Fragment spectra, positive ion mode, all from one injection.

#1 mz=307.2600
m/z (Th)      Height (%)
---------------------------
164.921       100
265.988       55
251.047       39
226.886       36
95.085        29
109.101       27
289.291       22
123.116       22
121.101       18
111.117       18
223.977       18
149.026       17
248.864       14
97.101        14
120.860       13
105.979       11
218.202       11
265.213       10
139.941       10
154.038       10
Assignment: Neutral losses: C3H6 to 265.213. By mass alone: 111.117 C8H15+, 97.101 C7H13+, 95.085 C7H11+. No formula scored well. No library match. Observed at 32.4 min.

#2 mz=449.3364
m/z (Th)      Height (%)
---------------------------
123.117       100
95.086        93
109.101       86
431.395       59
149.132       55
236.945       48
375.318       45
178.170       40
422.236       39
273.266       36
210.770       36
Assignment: Best ion formula, uncertain: C26H45N2O4+. Estimated probability 0.77. Observed at 32.4 min.
Peak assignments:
- 95.086: C7H11+
- 109.101: C8H13+
- 123.117: C9H15+
- 149.132: C11H17+

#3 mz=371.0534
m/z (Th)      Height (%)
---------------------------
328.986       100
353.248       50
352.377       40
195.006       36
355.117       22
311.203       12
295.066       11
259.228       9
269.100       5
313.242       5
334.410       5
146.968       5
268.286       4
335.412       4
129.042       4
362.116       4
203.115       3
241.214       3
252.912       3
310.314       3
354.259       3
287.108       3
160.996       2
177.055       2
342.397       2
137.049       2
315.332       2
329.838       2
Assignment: Likely metal adduct ion. This scan alone may not settle the call. Estimated probability 0.76. Observed at 32.5 min.

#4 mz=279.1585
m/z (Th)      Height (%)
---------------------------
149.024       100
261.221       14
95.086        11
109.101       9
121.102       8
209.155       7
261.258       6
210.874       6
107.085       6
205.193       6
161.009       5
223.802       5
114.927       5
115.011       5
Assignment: Ion C16H23O4+, likely [M+H]+ of C16H22O4; structure open. This scan alone may not settle the call. Estimated probability 0.93. Observed at 32.6 min.
Peak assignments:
- 95.086: C7H11+ (loss of C9H12O4)
- 107.085: C8H11+ (loss of C8H12O4)
- 109.101: C8H13+ (loss of C8H10O4)
- 121.102: C9H13+ (loss of C7H10O4)
- 149.024: C8H5O3+ (loss of C8H18O)
Possible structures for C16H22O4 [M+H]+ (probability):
- Dibutyl phthalate, CCCCOC(=O)c1ccccc1C(=O)OCCCC: 30%
- Diisobutyl phthalate, CC(C)COC(=O)c1ccccc1C(=O)OCC(C)C: 5%
- not listed: 65%

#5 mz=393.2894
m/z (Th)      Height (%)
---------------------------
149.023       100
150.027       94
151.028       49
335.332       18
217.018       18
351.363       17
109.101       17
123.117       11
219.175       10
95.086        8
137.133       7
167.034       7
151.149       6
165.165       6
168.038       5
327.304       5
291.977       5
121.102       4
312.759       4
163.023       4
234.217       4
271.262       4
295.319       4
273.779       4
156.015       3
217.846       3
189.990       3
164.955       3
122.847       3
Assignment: By mass alone: 137.133 C10H17+, 123.117 C9H15+, 109.101 C8H13+, 95.086 C7H11+. No formula scored well. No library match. Observed at 32.6 min.

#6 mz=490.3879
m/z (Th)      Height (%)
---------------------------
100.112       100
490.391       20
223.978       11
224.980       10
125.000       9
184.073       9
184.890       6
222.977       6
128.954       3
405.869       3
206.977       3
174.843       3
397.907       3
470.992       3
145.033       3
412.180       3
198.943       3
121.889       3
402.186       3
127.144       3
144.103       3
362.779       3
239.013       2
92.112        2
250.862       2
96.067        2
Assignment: Best ion formula, uncertain: C30H52NO4+. This scan alone may not settle the call. Estimated probability 0.83. Observed at 32.6 min.
Peak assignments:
- 100.112: C6H14N+
- 490.391: C30H52NO4+ (precursor)

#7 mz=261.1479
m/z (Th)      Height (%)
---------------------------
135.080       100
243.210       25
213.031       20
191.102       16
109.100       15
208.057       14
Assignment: Best ion formula, uncertain: C16H21O3+. Estimated probability 0.79. Observed at 32.7 min.
Peak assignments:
- 135.080: C9H11O+ (loss of C7H10O2)
Possible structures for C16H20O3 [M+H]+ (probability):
- COc1ccc(CC2(C)C(=O)CCCC2=O)cc1C: 11%
- not listed: 89%

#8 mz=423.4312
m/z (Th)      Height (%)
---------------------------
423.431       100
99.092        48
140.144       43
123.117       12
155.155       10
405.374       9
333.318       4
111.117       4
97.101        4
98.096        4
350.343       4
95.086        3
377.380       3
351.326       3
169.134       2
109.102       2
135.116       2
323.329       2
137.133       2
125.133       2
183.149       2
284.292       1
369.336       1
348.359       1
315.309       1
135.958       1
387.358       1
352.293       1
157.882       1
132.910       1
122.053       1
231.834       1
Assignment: [M+H]+ of C27H54N2O; a weak lead is N-(2,2,6,6-tetramethylpiperidin-4-yl)octadecanamide, CCCCCCCCCCCCCCCCCC(=O)NC1CC(C)(C)NC(C)(C)C1 or something close to it. Estimated probability 0.64. Observed at 32.8 min.
Peak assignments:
- 95.086: C7H11+
- 97.101: C7H13+
- 98.096: C6H12N+
- 99.092: C5H11N2+
- 109.102: C8H13+
- 111.117: C8H15+
- 123.117: C9H15+
- 135.116: C10H15+
- 140.144: C9H18N+
- 155.155: C9H19N2+
- 169.134: C9H17N2O+
- 350.343: C23H44NO+ (loss of C4H11N)
- 377.380: C26H49O+ (loss of CH6N2)
- 423.431: C27H55N2O+ (precursor)
Possible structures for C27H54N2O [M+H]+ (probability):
- N-(2,2,6,6-tetramethylpiperidin-4-yl)octadecanamide, CCCCCCCCCCCCCCCCCC(=O)NC1CC(C)(C)NC(C)(C)C1: 64%
- not listed: 36%

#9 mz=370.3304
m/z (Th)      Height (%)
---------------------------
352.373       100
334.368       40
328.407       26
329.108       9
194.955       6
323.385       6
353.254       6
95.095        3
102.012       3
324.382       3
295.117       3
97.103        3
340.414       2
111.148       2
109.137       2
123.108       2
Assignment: Best ion formula, uncertain: C22H44NO3+. Much of the strong signal is not assigned to this ion. Observed at 33.5 min.

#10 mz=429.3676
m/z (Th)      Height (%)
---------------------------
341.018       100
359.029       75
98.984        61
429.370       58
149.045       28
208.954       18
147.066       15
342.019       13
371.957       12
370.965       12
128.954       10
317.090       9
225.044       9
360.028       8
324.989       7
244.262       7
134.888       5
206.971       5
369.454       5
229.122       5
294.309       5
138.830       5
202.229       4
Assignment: Likely siloxane background ion. Estimated probability 0.95. Observed at 33.8 min.

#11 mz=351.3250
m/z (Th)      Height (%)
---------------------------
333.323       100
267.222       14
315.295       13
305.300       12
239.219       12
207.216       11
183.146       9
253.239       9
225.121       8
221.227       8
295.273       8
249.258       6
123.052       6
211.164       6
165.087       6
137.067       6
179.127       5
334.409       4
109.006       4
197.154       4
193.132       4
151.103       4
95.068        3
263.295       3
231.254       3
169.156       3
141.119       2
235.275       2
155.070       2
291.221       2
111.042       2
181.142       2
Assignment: Best ion formula, uncertain: C23H43O2+. This scan alone may not settle the call. Much of the strong signal is not assigned to this ion. Observed at 33.9 min.

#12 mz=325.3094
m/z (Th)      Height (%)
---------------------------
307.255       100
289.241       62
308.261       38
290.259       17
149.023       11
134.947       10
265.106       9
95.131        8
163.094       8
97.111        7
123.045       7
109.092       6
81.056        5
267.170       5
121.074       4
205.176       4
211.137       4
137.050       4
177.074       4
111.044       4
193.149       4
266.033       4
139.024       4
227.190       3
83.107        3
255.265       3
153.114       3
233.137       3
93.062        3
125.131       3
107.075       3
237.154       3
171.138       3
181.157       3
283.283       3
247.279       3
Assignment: The ion is C21H41O2+. This scan alone may not settle the call. Much of the strong signal is not assigned to this ion. Observed at 34.0 min.

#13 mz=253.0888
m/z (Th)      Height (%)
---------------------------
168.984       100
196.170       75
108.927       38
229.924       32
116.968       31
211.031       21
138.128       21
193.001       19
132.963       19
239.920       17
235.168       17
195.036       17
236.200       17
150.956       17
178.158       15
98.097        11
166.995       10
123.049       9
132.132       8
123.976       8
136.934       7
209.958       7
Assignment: No formula scored well. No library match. Observed at 34.0 min.

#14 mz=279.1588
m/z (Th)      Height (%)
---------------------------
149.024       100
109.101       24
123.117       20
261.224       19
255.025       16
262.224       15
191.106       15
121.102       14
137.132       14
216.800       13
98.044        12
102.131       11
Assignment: Ion C16H23O4+, likely [M+H]+ of C16H22O4; structure open. Estimated probability 0.82. Observed at 34.1 min.
Peak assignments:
- 109.101: C8H13+ (loss of C8H10O4)
- 121.102: C9H13+ (loss of C7H10O4)
- 123.117: C9H15+ (loss of C7H8O4)
- 137.132: C10H17+ (loss of C6H6O4)
- 149.024: C8H5O3+ (loss of C8H18O)
- 191.106: C12H15O2+ (loss of C4H8O2)
Possible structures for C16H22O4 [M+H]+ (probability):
- Dibutyl phthalate, CCCCOC(=O)c1ccccc1C(=O)OCCCC: 12%
- Diisobutyl phthalate, CC(C)COC(=O)c1ccccc1C(=O)OCC(C)C: 4%
- Octyl hydrogen phthalate, CCCCCCCCOC(=O)c1ccccc1C(=O)O: 3%
- not listed: 81%

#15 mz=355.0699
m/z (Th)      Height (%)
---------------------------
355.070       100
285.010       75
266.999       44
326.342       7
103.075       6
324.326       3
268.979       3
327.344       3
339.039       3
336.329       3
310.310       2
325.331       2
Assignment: Likely siloxane background ion. Estimated probability 0.95. Observed at 34.4 min.

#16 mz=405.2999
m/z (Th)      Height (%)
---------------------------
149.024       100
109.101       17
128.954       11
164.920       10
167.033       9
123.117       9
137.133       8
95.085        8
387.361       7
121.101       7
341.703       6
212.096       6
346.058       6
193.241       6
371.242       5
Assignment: Best ion formula, uncertain: C25H41O4+. Likely class: Benzene and substituted derivatives. Estimated probability 0.69. Observed at 34.4 min.
Peak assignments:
- 95.085: C7H11+
- 109.101: C8H13+
- 121.101: C9H13+
- 123.117: C9H15+
- 137.133: C10H17+
- 149.024: C8H5O3+

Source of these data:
Source: Homo sapiens
Acquired on: LTQ Orbitrap Velos
Study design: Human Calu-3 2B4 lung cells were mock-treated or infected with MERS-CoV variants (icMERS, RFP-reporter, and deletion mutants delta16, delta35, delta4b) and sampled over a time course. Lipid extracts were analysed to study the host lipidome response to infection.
Treatment: MERS-CoV delta16 mutant infection
Material: Calu-3 2B4 cells
Method: lipidomics, positive mode
Time: 7 hours
Dataset: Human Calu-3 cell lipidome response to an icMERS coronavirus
